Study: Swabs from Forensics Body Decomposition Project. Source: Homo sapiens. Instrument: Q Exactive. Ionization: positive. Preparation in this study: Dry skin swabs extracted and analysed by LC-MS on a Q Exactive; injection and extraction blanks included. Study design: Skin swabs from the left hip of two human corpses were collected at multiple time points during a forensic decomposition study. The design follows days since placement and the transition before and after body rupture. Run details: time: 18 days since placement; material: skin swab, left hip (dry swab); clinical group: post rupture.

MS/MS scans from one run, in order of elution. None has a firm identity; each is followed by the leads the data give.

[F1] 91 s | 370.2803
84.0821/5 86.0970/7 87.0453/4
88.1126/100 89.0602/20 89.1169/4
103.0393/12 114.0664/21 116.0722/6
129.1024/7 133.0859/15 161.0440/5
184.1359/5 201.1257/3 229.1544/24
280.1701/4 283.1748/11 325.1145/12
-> Low-mass fragments fit 129.1024 C6H13N2O+, 114.0664 C4H8N3O+, 103.0393 C4H7O3+, 89.0602 C4H9O2+, 88.1126 C5H14N+, 86.0970 C5H12N+.

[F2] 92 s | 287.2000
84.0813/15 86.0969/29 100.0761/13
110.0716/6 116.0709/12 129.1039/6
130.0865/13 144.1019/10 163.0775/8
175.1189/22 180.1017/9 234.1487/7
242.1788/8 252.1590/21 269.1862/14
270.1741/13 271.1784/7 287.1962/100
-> Precursor loses NH3 to 270.1741, CH3NO to 242.1788. Low-mass fragments fit 110.0716 C5H8N3+, 86.0969 C5H12N+, 84.0813 C5H10N+.

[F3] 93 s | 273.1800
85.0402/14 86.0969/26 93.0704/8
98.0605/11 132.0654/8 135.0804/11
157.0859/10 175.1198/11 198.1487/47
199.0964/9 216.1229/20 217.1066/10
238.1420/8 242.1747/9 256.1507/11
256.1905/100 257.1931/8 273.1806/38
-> Precursor loses C2H5NO2 to 198.1487. Low-mass fragments fit 132.0654 C5H10NO3+, 98.0605 C5H8NO+, 93.0704 C7H9+, 86.0969 C5H12N+, 85.0402 C3H5N2O+.

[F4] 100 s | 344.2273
84.0812/2 86.0970/8 87.0446/5(C4H7O2+)
89.0602/100(C4H9O2+ from *CCOCCO) 90.0635/5 107.0706/2
116.0708/7 128.0707/3 133.0860/72(C6H13O3+ from *CCOCCOCCO)
134.0892/5 172.0601/4(C7H10NO4+) 177.1120/17(C8H17O4+ from *CCOCCOCCOCCO)
201.1235/3 221.1381/3 239.1488/4
283.1750/3 327.2008/37(C14H31O8+ (loss of NH3)) 328.2057/9
-> Likely heptaethylene glycol, OCCOCCOCCOCCOCCOCCOCCO (C14H30O8, [M+NH4]+). Likely class: Organooxygen compounds. Estimated probability 0.81.
Chance of each structure for C14H30O8 [M+NH4]+: heptaethylene glycol, OCCOCCOCCOCCOCCOCCOCCO 81%; other 19%

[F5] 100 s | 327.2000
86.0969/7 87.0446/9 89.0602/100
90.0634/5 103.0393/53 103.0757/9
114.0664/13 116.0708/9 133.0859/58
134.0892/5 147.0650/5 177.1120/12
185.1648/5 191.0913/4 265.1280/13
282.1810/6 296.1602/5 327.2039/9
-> Low-mass fragments fit 116.0708 C5H10NO2+, 114.0664 C4H8N3O+, 103.0757 C5H11O2+, 103.0393 C4H7O3+, 89.0602 C4H9O2+, 87.0446 C4H7O2+, 86.0969 C5H12N+. Candidate ion formulas, none certain: C14H31O8+ (score 0.26, explains 61%). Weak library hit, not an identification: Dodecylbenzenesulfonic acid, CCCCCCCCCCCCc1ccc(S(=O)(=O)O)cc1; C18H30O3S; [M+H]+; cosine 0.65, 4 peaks.

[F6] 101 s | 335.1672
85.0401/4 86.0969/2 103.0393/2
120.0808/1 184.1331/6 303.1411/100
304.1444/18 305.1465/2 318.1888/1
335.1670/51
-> Precursor loses CH4O to 303.1411.

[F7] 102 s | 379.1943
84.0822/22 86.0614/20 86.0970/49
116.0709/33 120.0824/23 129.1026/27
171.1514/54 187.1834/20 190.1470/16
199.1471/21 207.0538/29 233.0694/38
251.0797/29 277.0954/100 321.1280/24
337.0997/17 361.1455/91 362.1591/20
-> Low-mass fragments fit 129.1026 C6H13N2O+, 116.0709 C5H10NO2+, 86.0970 C5H12N+.

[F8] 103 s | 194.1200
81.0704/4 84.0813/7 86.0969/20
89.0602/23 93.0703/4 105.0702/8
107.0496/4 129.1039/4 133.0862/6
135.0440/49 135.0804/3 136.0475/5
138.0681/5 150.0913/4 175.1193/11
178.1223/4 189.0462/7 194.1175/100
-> Low-mass fragments fit 107.0496 C7H7O+, 93.0703 C7H9+, 89.0602 C4H9O2+, 86.0969 C5H12N+, 84.0813 C5H10N+, 81.0704 C6H9+.

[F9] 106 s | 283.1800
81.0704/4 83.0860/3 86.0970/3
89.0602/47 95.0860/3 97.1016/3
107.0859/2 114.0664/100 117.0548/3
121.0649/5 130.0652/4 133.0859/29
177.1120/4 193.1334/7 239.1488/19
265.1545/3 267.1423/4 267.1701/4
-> Candidate ion formulas, none certain: C10H27N4O3S+ (score 0.70, explains 71%). If right, neutral C10H26N4O3S, [M+H]+. Assuming C10H27N4O3S+: fragments: 133.0859 C6H13O3+, 130.0652 C9H8N+, 121.0649 C8H9O+, 114.0664 C4H8N3O+, 89.0602 C4H9O2+.

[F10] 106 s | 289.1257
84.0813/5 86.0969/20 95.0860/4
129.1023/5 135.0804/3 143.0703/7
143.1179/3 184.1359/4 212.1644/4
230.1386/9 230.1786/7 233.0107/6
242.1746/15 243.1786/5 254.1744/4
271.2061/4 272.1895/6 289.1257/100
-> Low-mass fragments fit 129.1023 C6H13N2O+, 95.0860 C7H11+, 86.0969 C5H12N+, 84.0813 C5H10N+.

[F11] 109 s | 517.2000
86.0970/3 129.1021/1 190.1437/4
287.1467/1 331.1718/3 357.1857/2
367.1141/1 375.1982/3 411.1383/3
419.2247/11(C18H36NaO9+ (loss of H3PO4)) 420.2283/3 437.2355/100(C18H38NaO10+ (loss of HPO3))
438.2388/23 439.2425/3 455.1642/2
499.1909/24(C18H37NaO12P+ (loss of H2O)) 500.1933/6 517.2017/89(C18H39NaO13P+ precursor)
-> C18H39NaO13P+; most likely C18H39O13P as [M+Na]+. No structure assigned. Estimated probability 0.89.
Chance of each structure for C18H39O13P [M+Na]+: O=P(O)(O)OCCOCCOCCOCCOCCOCCOCCOCCOCCO (in silico) 16%; other 84%

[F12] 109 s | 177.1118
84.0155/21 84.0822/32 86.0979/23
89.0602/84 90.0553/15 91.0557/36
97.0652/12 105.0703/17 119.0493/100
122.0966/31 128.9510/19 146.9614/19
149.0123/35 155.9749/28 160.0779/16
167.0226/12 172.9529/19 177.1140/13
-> Possibly a dimer of the ion at 89.0602. Low-mass fragments fit 122.0966 C8H12N+, 89.0602 C4H9O2+.

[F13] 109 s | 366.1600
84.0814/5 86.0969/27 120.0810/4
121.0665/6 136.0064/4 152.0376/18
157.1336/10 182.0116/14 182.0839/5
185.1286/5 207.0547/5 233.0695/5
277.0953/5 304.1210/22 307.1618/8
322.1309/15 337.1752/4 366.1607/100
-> Low-mass fragments fit 157.1336 C8H17N2O+, 120.0810 C8H10N+, 86.0969 C5H12N+, 84.0814 C5H10N+.

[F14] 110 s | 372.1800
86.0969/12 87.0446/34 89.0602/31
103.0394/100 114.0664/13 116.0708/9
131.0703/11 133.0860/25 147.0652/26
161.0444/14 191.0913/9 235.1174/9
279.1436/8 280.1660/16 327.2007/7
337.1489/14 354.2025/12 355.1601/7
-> Low-mass fragments fit 133.0860 C6H13O3+, 131.0703 C6H11O3+, 116.0708 C5H10NO2+, 114.0664 C4H8N3O+, 103.0394 C4H7O3+, 89.0602 C4H9O2+, 87.0446 C4H7O2+, 86.0969 C5H12N+.

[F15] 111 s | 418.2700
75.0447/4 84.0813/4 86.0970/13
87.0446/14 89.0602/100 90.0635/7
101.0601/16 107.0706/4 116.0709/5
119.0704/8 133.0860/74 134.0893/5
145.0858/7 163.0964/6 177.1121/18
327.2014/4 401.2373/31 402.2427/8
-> Low-mass fragments fit 133.0860 C6H13O3+, 119.0704 C5H11O3+, 116.0709 C5H10NO2+, 101.0601 C5H9O2+, 89.0602 C4H9O2+, 87.0446 C4H7O2+, 86.0970 C5H12N+.
